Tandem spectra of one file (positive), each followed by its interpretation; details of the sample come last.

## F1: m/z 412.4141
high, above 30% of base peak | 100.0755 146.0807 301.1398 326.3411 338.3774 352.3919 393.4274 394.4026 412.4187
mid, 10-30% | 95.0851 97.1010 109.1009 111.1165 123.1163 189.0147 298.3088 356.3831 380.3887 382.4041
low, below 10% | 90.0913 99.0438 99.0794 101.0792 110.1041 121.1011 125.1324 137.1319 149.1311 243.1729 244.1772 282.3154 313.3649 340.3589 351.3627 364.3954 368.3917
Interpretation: Neutral losses: H2O to 394.4026, CH2O to 382.4041, CH4O to 380.3887, C2H4O2 to 352.3919. Small ions: 146.0807 C6H12NO3+, 137.1319 C10H17+, 125.1324 C9H17+, 123.1163 C9H15+, 121.1011 C9H13+, 111.1165 C8H15+, 109.1009 C8H13+, 97.1010 C7H13+, 95.0851 C7H11+, 90.0913 C4H12NO+. No formula scored well. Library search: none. Eluted at 49.2 min.

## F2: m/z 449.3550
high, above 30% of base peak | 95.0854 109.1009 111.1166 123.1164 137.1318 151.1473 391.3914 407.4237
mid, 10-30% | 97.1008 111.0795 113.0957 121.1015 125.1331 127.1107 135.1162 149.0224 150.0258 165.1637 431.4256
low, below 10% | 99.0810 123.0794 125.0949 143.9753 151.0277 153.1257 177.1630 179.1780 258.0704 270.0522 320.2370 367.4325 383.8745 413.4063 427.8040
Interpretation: Small ions: 165.1637 C12H21+, 151.1473 C11H19+, 137.1318 C10H17+, 135.1162 C10H15+, 125.1331 C9H17+, 123.1164 C9H15+, 121.1015 C9H13+, 111.1166 C8H15+, 109.1009 C8H13+, 99.0810 C6H11O+, 97.1008 C7H13+, 95.0854 C7H11+. No formula scored well. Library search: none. Eluted at 49.0 min.

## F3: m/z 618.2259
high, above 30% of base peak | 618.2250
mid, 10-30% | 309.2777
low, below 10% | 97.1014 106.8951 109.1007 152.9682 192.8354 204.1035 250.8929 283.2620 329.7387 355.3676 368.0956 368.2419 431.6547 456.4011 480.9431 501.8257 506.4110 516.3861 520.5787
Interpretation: Small ions: 109.1007 C8H13+, 97.1014 C7H13+. No formula scored well. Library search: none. Eluted at 50.2 min.

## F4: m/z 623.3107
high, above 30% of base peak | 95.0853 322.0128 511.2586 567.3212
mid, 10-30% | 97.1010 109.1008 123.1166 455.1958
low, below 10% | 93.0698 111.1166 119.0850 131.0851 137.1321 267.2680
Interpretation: Small ions: 123.1166 C9H15+, 119.0850 C9H11+, 111.1166 C8H15+, 109.1008 C8H13+, 97.1010 C7H13+, 95.0853 C7H11+. No formula scored well. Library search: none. Eluted at 48.6 min.

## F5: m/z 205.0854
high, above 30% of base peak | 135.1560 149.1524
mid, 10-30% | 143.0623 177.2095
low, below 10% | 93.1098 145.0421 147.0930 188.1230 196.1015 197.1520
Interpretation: Ion formula C12H13O3+; adduct and structure open. This scan alone may not settle the call. Much of the strong signal is not assigned to this ion. Eluted at 49.5 min.

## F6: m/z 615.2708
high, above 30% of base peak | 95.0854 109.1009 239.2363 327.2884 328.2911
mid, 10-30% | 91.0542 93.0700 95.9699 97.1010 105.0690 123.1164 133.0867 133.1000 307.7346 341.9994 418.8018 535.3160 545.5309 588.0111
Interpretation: Neutral losses: SO3 to 535.3160. Small ions: 123.1164 C9H15+, 109.1009 C8H13+, 97.1010 C7H13+, 95.0854 C7H11+, 93.0700 C7H9+, 91.0542 C7H7+. No formula scored well. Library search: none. Eluted at 50.0 min.

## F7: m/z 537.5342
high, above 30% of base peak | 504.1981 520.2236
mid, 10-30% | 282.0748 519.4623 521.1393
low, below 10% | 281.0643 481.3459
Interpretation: Ion formula probably C34H69N2O2+. This scan alone may not settle the call. Much of the strong signal is not assigned to this ion. Eluted at 49.7 min.

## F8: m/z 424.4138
high, above 30% of base peak | 424.4137 [precursor]
mid, 10-30% | 368.1112 406.4041 [C27H52NO+ (H2O lost)]
low, below 10% | 95.0853 [C7H11+] 97.1009 [C7H13+] 98.0599 [C5H8NO+] 99.0802 [C6H11O+] 102.0910 [C5H12NO+] 109.1010 [C8H13+] 111.0801 [C7H11O+] 111.1162 [C8H15+] 113.0829 121.1006 [C9H13+] 123.1163 [C9H15+] 125.0956 [C8H13O+] 130.0858 [C6H12NO2+] 137.1320 [C10H17+] 139.1114 [C9H15O+] 151.1480 [C11H19+] 155.1057 [C9H15O2+] 186.1353 198.2203 [C13H28N+] 214.2178 268.3003 [C18H38N+] 270.3148 [C18H40N+] 282.3145 [C19H40N+] 310.3482 [C21H44N+] 312.3242 [C20H42NO+] 312.3619 [C21H46N+] 323.3301 [C22H43O+] 340.3559 [C22H46NO+ (C5H8O lost)] 364.3563 [C24H46NO+ (C3H8O lost)] 367.1091 378.3660 382.3712 396.4192 [C26H54NO+ (CO lost)]
Interpretation: Ion formula C27H54NO2+; adduct and structure open. This scan alone may not settle the call. Confidence 0.96. Eluted at 49.4 min.

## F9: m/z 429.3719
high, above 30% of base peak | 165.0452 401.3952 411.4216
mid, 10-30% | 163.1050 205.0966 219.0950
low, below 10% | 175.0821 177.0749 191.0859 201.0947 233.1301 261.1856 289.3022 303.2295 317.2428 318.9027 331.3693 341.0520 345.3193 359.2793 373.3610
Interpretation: Ion formula C29H49O2+; adduct and structure open. This scan alone may not settle the call. Much of the strong signal is not assigned to this ion. Eluted at 48.8 min.

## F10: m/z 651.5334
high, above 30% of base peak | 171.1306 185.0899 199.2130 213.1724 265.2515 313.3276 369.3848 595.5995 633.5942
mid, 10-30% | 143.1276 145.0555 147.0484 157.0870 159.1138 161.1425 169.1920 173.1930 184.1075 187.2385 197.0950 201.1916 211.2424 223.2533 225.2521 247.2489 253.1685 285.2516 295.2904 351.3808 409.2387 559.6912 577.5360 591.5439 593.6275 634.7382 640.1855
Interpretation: Ion formula probably C43H71O4+. This scan alone may not settle the call. Eluted at 48.9 min.

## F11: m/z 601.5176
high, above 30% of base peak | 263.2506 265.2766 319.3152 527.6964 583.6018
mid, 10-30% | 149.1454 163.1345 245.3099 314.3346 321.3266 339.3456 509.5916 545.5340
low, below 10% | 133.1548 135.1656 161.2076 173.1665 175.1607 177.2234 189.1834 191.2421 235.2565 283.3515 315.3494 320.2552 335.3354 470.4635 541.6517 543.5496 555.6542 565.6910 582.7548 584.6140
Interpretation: Ion formula probably C39H69O4+. This scan alone may not settle the call. Eluted at 48.7 min.

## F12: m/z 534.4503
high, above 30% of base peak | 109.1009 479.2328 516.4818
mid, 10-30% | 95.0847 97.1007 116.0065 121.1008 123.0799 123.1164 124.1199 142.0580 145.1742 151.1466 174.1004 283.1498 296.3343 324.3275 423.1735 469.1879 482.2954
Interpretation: Small ions: 123.1164 C9H15+, 121.1008 C9H13+, 109.1009 C8H13+, 97.1007 C7H13+. No formula scored well. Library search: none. Eluted at 48.8 min.

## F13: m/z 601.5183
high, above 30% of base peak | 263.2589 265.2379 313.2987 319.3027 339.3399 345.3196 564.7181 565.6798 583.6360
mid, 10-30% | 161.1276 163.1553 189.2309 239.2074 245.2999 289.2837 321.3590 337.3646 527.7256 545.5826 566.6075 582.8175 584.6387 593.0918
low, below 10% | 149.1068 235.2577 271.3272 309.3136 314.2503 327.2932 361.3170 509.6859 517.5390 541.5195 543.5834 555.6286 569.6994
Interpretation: Ion formula probably C39H69O4+. This scan alone may not settle the call. Eluted at 49.9 min.

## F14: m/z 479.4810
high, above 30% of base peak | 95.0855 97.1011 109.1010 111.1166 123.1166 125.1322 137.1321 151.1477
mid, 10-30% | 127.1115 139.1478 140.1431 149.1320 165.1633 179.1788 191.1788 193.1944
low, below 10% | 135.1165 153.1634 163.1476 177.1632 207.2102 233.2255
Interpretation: Small ions: 165.1633 C12H21+, 151.1477 C11H19+, 149.1320 C11H17+, 140.1431 C9H18N+, 139.1478 C10H19+, 137.1321 C10H17+, 125.1322 C9H17+, 123.1166 C9H15+, 111.1166 C8H15+, 109.1010 C8H13+, 97.1011 C7H13+, 95.0855 C7H11+. No formula scored well. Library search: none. Eluted at 49.4 min.

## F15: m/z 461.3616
high, above 30% of base peak | 149.0229 [C8H5O3+]
low, below 10% | 109.1012 [C8H13+] 123.1165 [C9H15+] 167.0332 [C8H7O4+]
Interpretation: Tentatively 1-O-decyl 2-O-(9-methyldecyl) benzene-1,2-dicarboxylate, CCCCCCCCCCOC(=O)c1ccccc1C(=O)OCCCCCCCCC(C)C or a related isomer (C29H48O4, [M+H]+). Confidence 0.51. Eluted at 49.7 min.
Possible structures for C29H48O4 [M+H]+ (probability): 1-O-decyl 2-O-undecyl benzene-1,2-dicarboxylate, CCCCCCCCCCCOC(=O)c1ccccc1C(=O)OCCCCCCCCCC, p=25%; CCCCCCCCCCCCCCOC(=O)c1ccccc1C(=O)OC(C(C)C)C(C)C, p=4%; 2-O-heptan-2-yl 1-O-tetradecyl benzene-1,2-dicarboxylate, CCCCCCCCCCCCCCOC(=O)c1ccccc1C(=O)OC(C)CCCCC, p=3%; 1-O-decyl 2-O-(9-methyldecyl) benzene-1,2-dicarboxylate, CCCCCCCCCCOC(=O)c1ccccc1C(=O)OCCCCCCCCC(C)C, p=3%; other, p=65%

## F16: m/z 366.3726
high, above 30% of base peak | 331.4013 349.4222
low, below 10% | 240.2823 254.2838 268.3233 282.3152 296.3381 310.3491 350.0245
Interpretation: Ion formula C24H48NO+; adduct and structure open. This scan alone may not settle the call. Much of the strong signal is not assigned to this ion. Eluted at 49.0 min.

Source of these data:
Species: Homo sapiens
Instrument: LTQ Orbitrap Velos
Time: 36 h
Method: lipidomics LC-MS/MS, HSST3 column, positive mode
Treatment: icMERS-CoV infection
Material: primary lung fibroblasts
Dataset: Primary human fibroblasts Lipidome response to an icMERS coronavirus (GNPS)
